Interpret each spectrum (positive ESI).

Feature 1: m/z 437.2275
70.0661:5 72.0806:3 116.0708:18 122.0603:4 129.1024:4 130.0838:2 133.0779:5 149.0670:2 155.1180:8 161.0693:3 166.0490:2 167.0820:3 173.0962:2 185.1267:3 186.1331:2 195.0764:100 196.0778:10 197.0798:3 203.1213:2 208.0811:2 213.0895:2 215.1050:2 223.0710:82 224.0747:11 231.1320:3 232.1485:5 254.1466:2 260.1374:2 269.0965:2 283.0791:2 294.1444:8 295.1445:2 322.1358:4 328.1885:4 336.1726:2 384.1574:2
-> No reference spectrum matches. Formula: undetermined. By mass alone: 155.1180 C8H15N2O+, 116.0708 C5H10NO2+. Retention 2.8 min.

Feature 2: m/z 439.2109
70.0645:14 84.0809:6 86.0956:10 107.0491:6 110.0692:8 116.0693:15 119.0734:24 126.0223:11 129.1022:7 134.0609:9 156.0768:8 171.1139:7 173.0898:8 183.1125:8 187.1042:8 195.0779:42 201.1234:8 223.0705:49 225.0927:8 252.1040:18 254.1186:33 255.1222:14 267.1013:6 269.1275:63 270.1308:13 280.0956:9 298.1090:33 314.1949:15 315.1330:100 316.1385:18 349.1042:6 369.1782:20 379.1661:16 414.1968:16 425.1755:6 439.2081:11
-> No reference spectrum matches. Formula: undetermined. By mass alone: 156.0768 C6H10N3O2+, 129.1022 C6H13N2O+, 107.0491 C7H7O+, 84.0809 C5H10N+, 70.0645 C4H8N+. Retention 2.9 min.

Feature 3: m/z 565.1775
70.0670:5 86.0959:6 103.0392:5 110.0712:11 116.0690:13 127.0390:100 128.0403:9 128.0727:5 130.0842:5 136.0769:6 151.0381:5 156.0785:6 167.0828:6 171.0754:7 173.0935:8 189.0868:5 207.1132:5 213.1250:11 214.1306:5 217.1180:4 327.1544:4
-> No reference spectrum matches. Formula: undetermined. By mass alone: 127.0390 C6H7O3+, 110.0712 C5H8N3+, 86.0959 C5H12N+. Retention 2.9 min.

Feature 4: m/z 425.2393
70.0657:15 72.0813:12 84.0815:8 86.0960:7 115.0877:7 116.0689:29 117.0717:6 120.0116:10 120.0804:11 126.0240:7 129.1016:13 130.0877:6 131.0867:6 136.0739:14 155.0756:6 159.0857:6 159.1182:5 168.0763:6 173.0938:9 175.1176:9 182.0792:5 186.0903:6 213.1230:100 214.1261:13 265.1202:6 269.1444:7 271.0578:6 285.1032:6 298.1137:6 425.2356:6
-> Tentative composition C20H33N4O6+. Confidence 0.61. Retention 3.0 min.
Fragment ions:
- 70.0657: C4H8N+
- 72.0813: C4H10N+
- 84.0815: C5H10N+
- 86.0960: C5H12N+
- 120.0804: C8H10N+
- 129.1016: C6H13N2O+
- 168.0763: C7H10N3O2+
- 213.1230: C10H17N2O3+
- 425.2356: C20H33N4O6+ precursor

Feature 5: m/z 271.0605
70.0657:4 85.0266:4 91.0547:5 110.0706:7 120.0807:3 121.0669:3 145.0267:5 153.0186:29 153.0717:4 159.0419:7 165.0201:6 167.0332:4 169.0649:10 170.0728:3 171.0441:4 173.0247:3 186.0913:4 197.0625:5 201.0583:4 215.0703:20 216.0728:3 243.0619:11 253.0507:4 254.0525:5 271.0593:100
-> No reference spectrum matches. Formula: undetermined. Neutral losses: H2O to 253.0507. By mass alone: 120.0807 C8H10N+, 91.0547 C7H7+, 70.0657 C4H8N+. Retention 3.3 min.

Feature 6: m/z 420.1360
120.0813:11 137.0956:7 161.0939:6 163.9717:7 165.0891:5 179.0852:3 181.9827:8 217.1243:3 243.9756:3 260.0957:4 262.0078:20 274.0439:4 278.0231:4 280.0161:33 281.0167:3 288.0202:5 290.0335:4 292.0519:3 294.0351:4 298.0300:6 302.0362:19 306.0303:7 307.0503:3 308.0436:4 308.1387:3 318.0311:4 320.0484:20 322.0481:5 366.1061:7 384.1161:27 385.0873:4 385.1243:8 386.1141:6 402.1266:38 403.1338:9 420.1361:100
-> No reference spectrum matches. Tentative formulas, best first: C20H20F2N3O5+ (score 0.71, explains 78%). The first would be C20H19F2N3O5 as [M+H]+. Assuming C20H20F2N3O5+: main product ions: 402.1266 C20H18F2N3O4+, 386.1141 C19H17FN3O5+, 384.1161 C20H16F2N3O3+, 366.1061 C20H14F2N3O2+, 320.0484 C14H8F2N3O4+, 318.0311 C14H6F2N3O4+, 308.1387 C18H18N3O2+, 307.0503 C17H8FN2O3+, 302.0362 C14H6F2N3O3+, 292.0519 C13H8F2N3O3+, 280.0161 C11H4F2N3O4+, 179.0852 C14H11+, 137.0956 C9H13O+. Neutral losses: H2O to 402.1266, 2 H2O to 384.1161. Retention 3.4 min.

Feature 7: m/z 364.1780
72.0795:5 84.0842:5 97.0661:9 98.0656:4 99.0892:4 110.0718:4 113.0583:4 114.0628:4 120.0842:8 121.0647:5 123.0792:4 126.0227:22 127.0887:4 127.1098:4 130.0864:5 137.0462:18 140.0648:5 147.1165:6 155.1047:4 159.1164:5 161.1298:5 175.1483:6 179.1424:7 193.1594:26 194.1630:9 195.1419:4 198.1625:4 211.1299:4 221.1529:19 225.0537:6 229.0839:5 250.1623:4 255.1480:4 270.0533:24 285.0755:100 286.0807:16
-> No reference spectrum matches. Formula: undetermined. By mass alone: 159.1164 C12H15+, 147.1165 C11H15+, 137.0462 C5H5N4O+. Retention 3.7 min.

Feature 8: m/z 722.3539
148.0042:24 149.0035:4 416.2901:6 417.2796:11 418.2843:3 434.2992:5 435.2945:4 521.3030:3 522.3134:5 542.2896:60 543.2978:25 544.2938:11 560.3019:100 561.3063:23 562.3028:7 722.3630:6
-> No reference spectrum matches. Formula: undetermined. Neutral losses: C6H10O5 to 560.3019, C6H12O6 to 542.2896. Retention 5.0 min.

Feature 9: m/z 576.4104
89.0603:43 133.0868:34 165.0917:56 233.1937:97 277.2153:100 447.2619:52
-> C30H58NO9+; most likely C30H54O9 as [M+NH4]+. No structure assigned. Confidence 0.74. Retention 6.8 min.
Fragment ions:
- 89.0603: C4H9O2+
- 133.0868: C6H13O3+
- 165.0917: C10H13O2+
- 277.2153: C18H29O2+
Chance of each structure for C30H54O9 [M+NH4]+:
- Anapoe-X-114, CC(C)(C)CC(C)(C)c1ccc(OCCOCCOCCOCCOCCOCCOCCOCCO)cc1 44%
- CCCCCCCCc1ccc(OCCOCCOCCOCCOCCOCCOCCOCCO)cc1 5%
- something else 51%

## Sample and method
Source: Acinonyx jubatus
Mass spectrometer: maXis
Extract: 50% methanol
Treatment: beef-only diet
Material: feces
Method: C18 UHPLC, maXis Q-TOF, positive mode
Dataset: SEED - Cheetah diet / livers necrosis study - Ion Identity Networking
